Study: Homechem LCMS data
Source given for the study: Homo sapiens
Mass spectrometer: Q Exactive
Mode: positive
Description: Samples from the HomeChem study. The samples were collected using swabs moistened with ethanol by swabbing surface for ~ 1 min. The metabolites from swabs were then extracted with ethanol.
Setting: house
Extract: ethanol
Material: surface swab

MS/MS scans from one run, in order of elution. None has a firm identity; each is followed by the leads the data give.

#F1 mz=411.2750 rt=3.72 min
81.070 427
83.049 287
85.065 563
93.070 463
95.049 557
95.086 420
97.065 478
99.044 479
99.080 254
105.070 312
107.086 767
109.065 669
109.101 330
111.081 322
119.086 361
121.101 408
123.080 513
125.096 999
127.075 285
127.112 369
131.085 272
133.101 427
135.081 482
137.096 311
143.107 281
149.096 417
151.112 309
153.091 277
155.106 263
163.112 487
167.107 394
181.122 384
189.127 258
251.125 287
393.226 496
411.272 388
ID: Tentative composition C23H39O6+. A better scan would help confirm this.
Peaks: 81.070 = C6H9+; 83.049 = C5H7O+; 85.065 = C5H9O+; 93.070 = C7H9+; 95.049 = C6H7O+; 95.086 = C7H11+; 97.065 = C6H9O+; 99.044 = C5H7O2+; 99.080 = C6H11O+; 105.070 = C8H9+; 107.086 = C8H11+; 109.065 = C7H9O+; 109.101 = C8H13+; 111.081 = C7H11O+; 119.086 = C9H11+; 121.101 = C9H13+; 125.096 = C8H13O+; 127.075 = C7H11O2+; 127.112 = C8H15O+; 131.085 = C10H11+; 133.101 = C10H13+; 137.096 = C9H13O+; 143.107 = C8H15O2+; 149.096 = C10H13O+; 151.112 = C10H15O+; 153.091 = C9H13O2+; 155.106 = C9H15O2+; 163.112 = C11H15O+; 167.107 = C10H15O2+; 181.122 = C11H17O2+; 189.127 = C13H17O+; 411.272 = C23H39O6+ precursor

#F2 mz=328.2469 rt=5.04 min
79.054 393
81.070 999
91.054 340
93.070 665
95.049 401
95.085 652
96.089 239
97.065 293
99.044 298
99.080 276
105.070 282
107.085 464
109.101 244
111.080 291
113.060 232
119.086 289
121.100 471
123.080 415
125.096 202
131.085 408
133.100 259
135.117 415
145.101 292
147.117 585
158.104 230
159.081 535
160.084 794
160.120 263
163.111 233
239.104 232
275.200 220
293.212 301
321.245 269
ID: Likely formula C18H30O4 ([M+NH4]+, ion C18H34NO4+).
Peaks: 79.054 = C6H7+; 81.070 = C6H9+; 91.054 = C7H7+; 93.070 = C7H9+; 95.049 = C6H7O+; 95.085 = C7H11+; 97.065 = C6H9O+; 99.044 = C5H7O2+; 99.080 = C6H11O+; 105.070 = C8H9+; 107.085 = C8H11+; 109.101 = C8H13+; 111.080 = C7H11O+; 113.060 = C6H9O2+; 119.086 = C9H11+; 121.100 = C9H13+; 125.096 = C8H13O+; 131.085 = C10H11+; 133.100 = C10H13+; 135.117 = C10H15+; 145.101 = C11H13+; 147.117 = C11H15+; 159.081 = C11H11O+; 163.111 = C11H15O+; 275.200 = C18H27O2+; 293.212 = C18H29O3+

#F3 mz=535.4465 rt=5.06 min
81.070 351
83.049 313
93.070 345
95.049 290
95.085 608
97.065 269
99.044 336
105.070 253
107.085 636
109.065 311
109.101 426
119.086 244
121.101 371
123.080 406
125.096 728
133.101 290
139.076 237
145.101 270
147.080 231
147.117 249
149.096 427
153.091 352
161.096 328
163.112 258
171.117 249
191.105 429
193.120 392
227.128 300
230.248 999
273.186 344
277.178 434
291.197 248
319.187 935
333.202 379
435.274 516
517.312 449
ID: Tentative composition C32H59N2O4+.
Peaks: 81.070 = C6H9+; 83.049 = C5H7O+; 93.070 = C7H9+; 95.049 = C6H7O+; 95.085 = C7H11+; 97.065 = C6H9O+; 99.044 = C5H7O2+; 105.070 = C8H9+; 107.085 = C8H11+; 109.065 = C7H9O+; 109.101 = C8H13+; 119.086 = C9H11+; 121.101 = C9H13+; 125.096 = C8H13O+; 133.101 = C10H13+; 139.076 = C8H11O2+; 145.101 = C11H13+; 147.080 = C10H11O+; 147.117 = C11H15+; 149.096 = C10H13O+; 153.091 = C9H13O2+; 161.096 = C11H13O+; 163.112 = C11H15O+; 171.117 = C13H15+; 227.128 = C12H19O4+; 230.248 = C14H32NO+; 273.186 = C18H25O2+

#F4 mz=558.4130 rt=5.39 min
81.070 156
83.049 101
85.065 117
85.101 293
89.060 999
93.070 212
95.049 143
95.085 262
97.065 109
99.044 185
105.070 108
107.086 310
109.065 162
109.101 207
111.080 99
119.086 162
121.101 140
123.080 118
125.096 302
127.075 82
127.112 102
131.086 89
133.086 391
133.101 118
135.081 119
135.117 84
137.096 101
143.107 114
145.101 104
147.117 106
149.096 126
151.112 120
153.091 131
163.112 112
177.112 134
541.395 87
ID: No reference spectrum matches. No formula scored well. Fragments with one fitting formula: 163.112 C11H15O+, 151.112 C10H15O+, 149.096 C10H13O+, 147.117 C11H15+, 145.101 C11H13+, 143.107 C8H15O2+, 137.096 C9H13O+, 135.117 C10H15+, 133.101 C10H13+, 133.086 C6H13O3+, 131.086 C10H11+, 127.112 C8H15O+, 127.075 C7H11O2+, 125.096 C8H13O+, 121.101 C9H13+, 119.086 C9H11+, 111.080 C7H11O+, 109.101 C8H13+, 109.065 C7H9O+, 107.086 C8H11+, 105.070 C8H9+, 99.044 C5H7O2+, 97.065 C6H9O+, 95.085 C7H11+, 95.049 C6H7O+, 93.070 C7H9+, 89.060 C4H9O2+, 85.101 C6H13+, 85.065 C5H9O+, 83.049 C5H7O+, 81.070 C6H9+. Commonly read as 133.086 (polyethylene glycol unit), 89.060 (polyethylene glycol unit), though other structures fit.
